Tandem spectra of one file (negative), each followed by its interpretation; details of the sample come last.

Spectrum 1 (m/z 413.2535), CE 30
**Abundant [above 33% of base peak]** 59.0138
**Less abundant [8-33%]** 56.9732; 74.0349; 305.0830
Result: Likely formula C22H38O7 ([M-H]-, ion C22H37O7-). Observed at 379 s.
Peak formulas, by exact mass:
59.0138 C2H3O2-

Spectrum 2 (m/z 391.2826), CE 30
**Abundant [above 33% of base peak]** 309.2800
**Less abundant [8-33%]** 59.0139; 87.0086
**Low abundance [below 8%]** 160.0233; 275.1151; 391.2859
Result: Tentative composition C24H39O4-. The spectrum may be mixed. Observed at 380 s.
Peak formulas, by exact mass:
391.2859 precursor
309.2800 C20H37O2-
87.0086 C3H3O3-
59.0139 C2H3O2-

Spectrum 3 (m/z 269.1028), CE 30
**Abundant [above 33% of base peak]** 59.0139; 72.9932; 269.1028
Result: Tentative composition C13H17O6-. The spectrum may be mixed. Observed at 380 s.
Peak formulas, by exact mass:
269.1028 precursor
72.9932 C2HO3-
59.0139 C2H3O2-

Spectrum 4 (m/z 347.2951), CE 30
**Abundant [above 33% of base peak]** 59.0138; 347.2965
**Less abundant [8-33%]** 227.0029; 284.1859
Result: Tentative composition C23H39O2-. The spectrum may be mixed. Observed at 383 s.
Peak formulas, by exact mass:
347.2965 precursor
59.0138 C2H3O2-

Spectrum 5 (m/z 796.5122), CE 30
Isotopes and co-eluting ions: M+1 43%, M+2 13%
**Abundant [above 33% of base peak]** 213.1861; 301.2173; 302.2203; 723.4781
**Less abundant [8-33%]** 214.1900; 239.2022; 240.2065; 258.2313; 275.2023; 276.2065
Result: Likely formula C42H74NO8P ([M+HCOO]-, ion C43H75NO10P-). Likely class: Glycerophospholipids. Observed at 384 s.
Peak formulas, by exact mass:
301.2173 C20H29O2-
275.2023 C18H27O2-
239.2022 C15H27O2-
213.1861 C13H25O2-

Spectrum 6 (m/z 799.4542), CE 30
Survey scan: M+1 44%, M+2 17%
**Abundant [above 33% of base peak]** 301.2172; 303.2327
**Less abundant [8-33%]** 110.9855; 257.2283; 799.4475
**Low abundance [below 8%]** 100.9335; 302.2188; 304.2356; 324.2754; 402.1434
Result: Likely formula C45H69O10P ([M-H]-, ion C45H68O10P-). Observed at 386 s.
Peak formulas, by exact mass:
799.4475 precursor
303.2327 C20H31O2-
301.2172 C20H29O2-
257.2283 C19H29-
110.9855 CH4O4P-

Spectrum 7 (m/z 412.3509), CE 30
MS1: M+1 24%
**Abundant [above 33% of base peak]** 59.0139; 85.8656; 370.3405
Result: The ion is C25H47O4-. The selected precursor is its M+1 isotope peak. Observed at 386 s.

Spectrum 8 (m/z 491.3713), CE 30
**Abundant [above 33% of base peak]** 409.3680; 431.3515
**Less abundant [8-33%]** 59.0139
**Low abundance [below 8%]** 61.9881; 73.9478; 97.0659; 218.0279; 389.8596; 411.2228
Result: Precursor loses C2H4O2 to 431.3515. The spectrum may be mixed. Observed at 387 s.

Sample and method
Organism: Caenorhabditis elegans
Instrument: Thermo Orbitrap ID-X Tribrid
Sample metadata: method: negative mode lipidomics, C18; material: whole worms (day 1 adults); time: day 1 adult; genotype: wild type; medium: NGM plates with OP50, 51 mM NaCl; sample source: C.Elegans tissue
Data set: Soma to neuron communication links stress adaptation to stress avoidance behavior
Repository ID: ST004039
